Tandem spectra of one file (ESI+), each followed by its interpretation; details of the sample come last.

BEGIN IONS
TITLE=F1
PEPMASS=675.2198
211.0765 3
291.1003 4
311.0568 4
337.0897 6
346.0947 22 C23H15NaO2+•
349.1047 100 C19H18NaO5+
350.1076 23
351.1086 4
355.1016 8 C16H19O9+
367.1157 4
509.1539 36 C29H26NaO7+
509.6542 33
510.1577 9
END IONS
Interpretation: Tentative composition C38H36NaO10+. Eluted at 3.2 min.

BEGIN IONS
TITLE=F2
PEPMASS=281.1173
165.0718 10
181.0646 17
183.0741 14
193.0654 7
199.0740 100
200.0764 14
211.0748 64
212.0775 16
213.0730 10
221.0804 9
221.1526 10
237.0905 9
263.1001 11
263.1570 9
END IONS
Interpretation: Tentative composition C18H17O3+. Eluted at 3.2 min.

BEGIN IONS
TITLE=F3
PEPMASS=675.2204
211.0739 4
291.1050 4
311.0571 4
337.0901 5
346.0965 23 C23H15NaO2+•
349.1044 100 C19H18NaO5+
350.1074 26
351.1125 5
355.1018 10 C16H19O9+
367.1124 7 C28H15O+
509.1540 40 C29H26NaO7+
509.6564 26
510.1552 11
510.6615 4
END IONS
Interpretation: Tentative composition C38H36NaO10+. Eluted at 3.2 min.

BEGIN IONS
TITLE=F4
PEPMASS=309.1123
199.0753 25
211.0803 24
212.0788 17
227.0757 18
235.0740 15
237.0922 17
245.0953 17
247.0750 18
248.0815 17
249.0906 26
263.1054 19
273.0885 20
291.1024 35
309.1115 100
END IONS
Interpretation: The ion is C19H17O4+. Eluted at 3.2 min.

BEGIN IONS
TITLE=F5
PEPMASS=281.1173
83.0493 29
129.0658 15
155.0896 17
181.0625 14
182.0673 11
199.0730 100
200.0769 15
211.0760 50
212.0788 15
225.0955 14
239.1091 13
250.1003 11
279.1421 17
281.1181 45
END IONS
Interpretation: Tentative composition C18H17O3+. Some main peaks are unassigned, so the spectrum may be mixed. Eluted at 3.2 min.

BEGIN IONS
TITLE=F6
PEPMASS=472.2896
80.0535 19
87.0432 17 C4H7O2+
89.0589 100 C4H9O2+
102.0620 17
133.0848 80 C6H13O3+
155.0968 45
177.1145 36 C11H15NO+•
190.1181 17
211.0776 21
237.0976 14
249.0912 15 C17H13O2+
315.0875 13
331.0932 14
469.2844 14
END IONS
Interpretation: Tentative composition C24H42NO8+. Eluted at 3.3 min.

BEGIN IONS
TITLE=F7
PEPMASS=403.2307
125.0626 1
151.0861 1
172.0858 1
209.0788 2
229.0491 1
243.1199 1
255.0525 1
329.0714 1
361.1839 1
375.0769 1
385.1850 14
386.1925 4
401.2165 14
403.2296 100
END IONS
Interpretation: Tentative composition C24H35O3S+. This scan alone may not settle the call. Eluted at 3.3 min.

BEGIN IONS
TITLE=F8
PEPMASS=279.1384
117.0700 7 C9H9+
131.0509 7
132.0547 6
141.0731 5
199.0727 11
209.0939 5
211.0753 82 C14H11O2+ loss of C5H8
212.0794 6
223.0600 6
225.0910 32 C15H13O2+ loss of C4H6
226.0895 5
237.0917 24 C16H13O2+ loss of C3H6
238.0902 6
279.1379 100 C19H19O2+ precursor
END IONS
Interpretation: Tentative composition C19H19O2+. This scan alone may not settle the call. Eluted at 3.3 min.

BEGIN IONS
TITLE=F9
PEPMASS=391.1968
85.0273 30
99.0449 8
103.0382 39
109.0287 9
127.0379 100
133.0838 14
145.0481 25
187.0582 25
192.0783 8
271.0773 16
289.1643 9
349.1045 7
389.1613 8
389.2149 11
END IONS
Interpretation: Fragments with one fitting formula: 109.0287 C6H5O2+, 103.0382 C4H7O3+. Eluted at 3.3 min.

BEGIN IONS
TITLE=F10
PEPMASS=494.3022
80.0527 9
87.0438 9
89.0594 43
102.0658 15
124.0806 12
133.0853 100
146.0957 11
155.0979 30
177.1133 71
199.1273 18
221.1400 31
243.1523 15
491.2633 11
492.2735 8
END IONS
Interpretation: Fragments with one fitting formula: 146.0957 C10H12N+, 102.0658 C3H8N3O+, 89.0594 C4H9O2+, 87.0438 C4H7O2+. Possible markers: 89.0594 (polyethylene glycol unit). Eluted at 3.3 min.

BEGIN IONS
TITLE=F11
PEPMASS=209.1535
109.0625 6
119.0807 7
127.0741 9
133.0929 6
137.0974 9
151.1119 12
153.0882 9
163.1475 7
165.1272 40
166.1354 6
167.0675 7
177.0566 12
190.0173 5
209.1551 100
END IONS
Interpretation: Formula candidates: C13H21O2+ (score 0.20, explains 27%). Neutral losses: CH2O2 to 163.1475. Fragments with one fitting formula: 165.1272 C11H17O+, 163.1475 C12H19+, 151.1119 C10H15O+. Eluted at 3.3 min.

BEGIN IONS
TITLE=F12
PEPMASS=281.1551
107.0493 100 C7H7O+
117.0656 17
133.0637 76 C9H9O+
147.0792 75 C10H11O+
161.0969 17
165.0643 17
187.1112 66 C13H15O+ loss of C6H6O
199.0694 17
211.0708 20
213.0933 15
225.0902 23 C15H13O2+ loss of C4H8
226.0976 14 C15H14O2+•
279.1287 13
281.1526 99 C19H21O2+ precursor
END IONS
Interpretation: Tentative composition C19H21O2+. This scan alone may not settle the call. Eluted at 3.3 min.

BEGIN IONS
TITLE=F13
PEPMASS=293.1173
153.0674 5
155.0852 5 C12H11+
165.0713 6
169.0623 4
181.0671 5
183.0743 6
193.0559 4
211.0751 100 C14H11O2+ loss of C5H6O
212.0784 21
233.0947 4 C17H13O+ loss of C2H4O2
235.0704 4
249.0878 5
251.1034 5
293.1172 31 C19H17O3+ precursor
END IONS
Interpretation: C19H17O3+; most likely C19H16O3 as [M+H]+. No structure assigned. Eluted at 3.3 min.
Candidates for C19H16O3 [M+H]+, with the chance of each: Cc1ccc(-c2ccc(C=CC(=O)c3ccc(C)o3)o2)cc1 29% | not listed 71%

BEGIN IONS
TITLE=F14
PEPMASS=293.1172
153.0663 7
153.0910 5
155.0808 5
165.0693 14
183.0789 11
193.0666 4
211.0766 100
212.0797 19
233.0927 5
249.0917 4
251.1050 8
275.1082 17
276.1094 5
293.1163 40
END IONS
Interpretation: Tentative composition C19H17O3+. Eluted at 3.3 min.

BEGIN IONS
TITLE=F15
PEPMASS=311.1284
165.0688 6 C13H9+
168.0561 3
183.0795 9 C13H11O+
211.0749 100 C14H11O2+
212.0786 15
213.0904 6 C14H13O2+ loss of C5H6O2
251.1044 3
253.0868 5
275.1050 4 C19H15O2+ loss of 2 H2O
293.1177 54 C19H17O3+ loss of H2O
294.1202 10
311.1285 8 C19H19O4+ precursor
END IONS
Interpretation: C19H19O4+; most likely C19H18O4 as [M+H]+. No structure assigned. Eluted at 3.3 min.
Candidates for C19H18O4 [M+H]+, with the chance of each: O=C1CCc2ccc(O)c(c2)-c2cc(ccc2O)CCC(=O)C1 (in silico) 7% | O=C1C=CC(O)Cc2ccc(O)c(c2)-c2cc(ccc2O)CC1 6% | not listed 87%

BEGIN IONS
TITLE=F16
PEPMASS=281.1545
107.0491 100 C7H7O+
121.0639 9 C8H9O+
133.0637 66 C9H9O+
134.0655 8
145.0636 7 C10H9O+
147.0791 41
161.0915 20
187.1110 52 C13H15O+ loss of C6H6O
188.1198 20 C13H16O+•
189.1275 9 C13H17O+ loss of C6H4O
247.0883 8
279.1377 10
279.1543 9
281.1539 51 C19H21O2+ precursor
END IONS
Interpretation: The ion is C19H21O2+. This scan alone may not settle the call. Eluted at 3.4 min.

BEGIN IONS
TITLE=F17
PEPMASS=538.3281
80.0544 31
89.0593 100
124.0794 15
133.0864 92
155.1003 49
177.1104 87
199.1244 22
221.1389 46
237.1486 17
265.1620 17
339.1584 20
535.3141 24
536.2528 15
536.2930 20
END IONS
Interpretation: Fragments with one fitting formula: 133.0864 C6H13O3+, 89.0593 C4H9O2+. Possible markers: 133.0864 (polyethylene glycol unit), 89.0593 (polyethylene glycol unit). Eluted at 3.4 min.

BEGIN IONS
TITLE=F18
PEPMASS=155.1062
81.0687 6 C6H9+ loss of C3H6O2
85.0265 5
95.0850 50 C7H11+ loss of C2H4O2
96.0930 5
101.0593 5 C5H9O2+ loss of C4H6
109.1023 25
112.9677 5
116.0013 8
125.9899 5
127.1127 8
137.0969 12
155.1065 100 C9H15O2+ precursor
END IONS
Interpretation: C9H15O2+; most likely C9H14O2 as [M+H]+. No structure assigned. This scan alone may not settle the call. Eluted at 3.4 min.

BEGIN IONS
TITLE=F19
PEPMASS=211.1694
95.0849 16 C7H11+
107.0854 17 C8H11+
109.0650 9 C7H9O+
109.0989 75
110.1036 11
119.0846 24
123.0795 18 C8H11O+ loss of C5H12O
133.1001 12 C10H13+ loss of C3H10O2
135.1168 69 C10H15+ loss of C3H8O2
137.0960 18 C9H13O+ loss of C4H10O
151.1491 24
175.1496 45
193.1583 100 C13H21O+ loss of H2O
211.1692 65 C13H23O2+ precursor
END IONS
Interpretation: C13H23O2+; most likely C13H22O2 as [M+H]+. No structure assigned. This scan alone may not settle the call. Eluted at 3.4 min.

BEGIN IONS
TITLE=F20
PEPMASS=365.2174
197.1186 4
215.1278 100 C11H19O4+
216.1315 13
259.1536 3
303.1788 5 C15H27O6+ loss of C2H6O2
347.2068 20 C17H31O7+ loss of H2O
348.2042 4
363.0753 3
END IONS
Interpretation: Tentative composition C17H33O8+. Another ion of the same compound would help confirm this. Eluted at 3.4 min.

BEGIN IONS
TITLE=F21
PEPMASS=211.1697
95.0837 11
107.0854 14 C8H11+
109.0632 12
109.1008 68 C8H13+
119.0813 13
123.0796 12 C8H11O+ loss of C5H12O
123.1140 21
135.1151 100
137.0960 19 C9H13O+ loss of C4H10O
149.1316 12 C11H17+ loss of C2H6O2
151.1117 11 C10H15O+ loss of C3H8O
175.1484 19 C13H19+ loss of 2 H2O
193.1592 36 C13H21O+ loss of H2O
211.1687 49 C13H23O2+ precursor
END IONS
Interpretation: C13H23O2+; most likely C13H22O2 as [M+H]+. No structure assigned. Eluted at 3.4 min.

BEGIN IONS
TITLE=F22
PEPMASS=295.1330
165.0707 9
199.0753 17 C13H11O2+ loss of C6H8O
209.0942 9
211.0760 37
218.0733 6
219.0778 20
225.0906 11 C15H13O2+ loss of C4H6O
237.0912 100 C16H13O2+ loss of C3H6O
238.0956 20
253.1212 7 C17H17O2+ loss of C2H2O
277.1234 10
279.1357 10
293.1749 6
295.1325 75 C19H19O3+ precursor
END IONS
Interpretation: The ion is C19H19O3+. This scan alone may not settle the call. Eluted at 3.4 min.

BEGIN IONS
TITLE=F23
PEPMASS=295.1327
133.0637 14 C9H9O+
135.0444 14 C8H7O2+
145.0637 13 C10H9O+
165.0705 12 C13H9+
211.0740 28 C14H11O2+ loss of C5H8O
219.0784 19
225.0902 20 C15H13O2+ loss of C4H6O
237.0907 100 C16H13O2+ loss of C3H6O
238.0959 20
251.1062 19 C17H15O2+ loss of C2H4O
253.1246 13
279.1378 22
293.1184 14
295.1333 81 C19H19O3+ precursor
END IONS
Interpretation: C19H19O3+; most likely C19H18O3 as [M+H]+. No structure assigned. Eluted at 3.5 min.
Candidates for C19H18O3 [M+H]+, with the chance of each: O=C1C=CCCc2ccc(O)c(c2)-c2cc(ccc2O)CC1 23% | O=C1C=CCCCc2ccc(O)c(c2)-c2cc(ccc2O)C1 12% | not listed 65%

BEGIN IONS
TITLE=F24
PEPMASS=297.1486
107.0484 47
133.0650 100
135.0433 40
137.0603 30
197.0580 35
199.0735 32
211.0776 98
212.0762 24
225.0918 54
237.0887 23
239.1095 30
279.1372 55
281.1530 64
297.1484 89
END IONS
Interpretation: The ion is C19H21O3+. Eluted at 3.5 min.

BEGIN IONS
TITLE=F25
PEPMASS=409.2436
89.0581 4
125.0946 3
133.0835 4
197.1142 4
215.1277 100 C11H19O4+
216.1299 11
251.1225 5
259.1534 9 C13H23O5+
303.1748 6
347.2054 5 C17H31O7+ loss of C2H6O2
391.2307 32 C19H35O8+ loss of H2O
392.2316 5
407.2035 14
END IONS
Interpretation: Tentatively C#CCOCCOCCOCCOCCOCCOCCOCCOCCO or a related isomer (C19H36O9, [M+H]+). This scan alone may not settle the call. Eluted at 3.5 min.
Candidates for C19H36O9 [M+H]+, with the chance of each: C#CCOCCOCCOCCOCCOCCOCCOCCOCCO 31% | CC(C)=CC(=O)OCCOCCOCCOCCOCCOCCOCCO 4% | not listed 65%

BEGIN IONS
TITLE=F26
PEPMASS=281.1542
133.0629 5
139.1097 5
145.0658 7
147.0771 5
181.0653 7 C13H9O+
183.0806 7 C13H11O+ loss of C6H10O
187.1113 9 C13H15O+ loss of C6H6O
197.0570 22
199.0764 13
211.0758 74 C14H11O2+ loss of C5H10
212.0878 6
225.0914 25 C15H13O2+ loss of C4H8
226.0976 6
281.1545 100 C19H21O2+ precursor
END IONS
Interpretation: C19H21O2+; most likely C19H20O2 as [M+H]+. No structure assigned. This scan alone may not settle the call. Eluted at 3.5 min.
Candidates for C19H20O2 [M+H]+, with the chance of each: Oc1ccc2cc1Oc1ccc(cc1)CCCC=CCC2 30% | not listed 70%

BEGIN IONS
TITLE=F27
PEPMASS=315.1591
107.0484 87 C7H7O+
133.0642 100 C9H9O+
134.0691 8
149.0587 9 C9H9O2+
177.0898 12 C11H13O2+
191.1049 15
211.0753 55 C14H11O2+
237.0918 19
238.0935 13
249.0936 11
253.0883 9
277.1214 34
278.1214 11
295.1323 17
END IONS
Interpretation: [M+H]+ of C19H22O4; probably Platyphyllonol, O=C(CCc1ccc(O)cc1)CC(O)CCc1ccc(O)cc1 or a near isomer. Eluted at 3.5 min.
Candidates for C19H22O4 [M+H]+, with the chance of each: Platyphyllonol, O=C(CCc1ccc(O)cc1)CC(O)CCc1ccc(O)cc1 14% | Oc1ccc(C=CCCC(O)CCc2ccc(O)c(O)c2)cc1 5% | not listed 81%

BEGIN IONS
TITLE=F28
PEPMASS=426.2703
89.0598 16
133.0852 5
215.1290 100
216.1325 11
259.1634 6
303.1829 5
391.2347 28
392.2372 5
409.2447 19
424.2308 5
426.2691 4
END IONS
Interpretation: Tentative composition C19H40NO9+. This scan alone may not settle the call. Eluted at 3.5 min.

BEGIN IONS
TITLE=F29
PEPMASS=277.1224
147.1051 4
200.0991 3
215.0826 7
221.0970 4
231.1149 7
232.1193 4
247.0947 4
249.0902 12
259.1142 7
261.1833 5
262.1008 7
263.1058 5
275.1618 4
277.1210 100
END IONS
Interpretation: Tentative composition C19H17O2+. This scan alone may not settle the call. Eluted at 3.5 min.
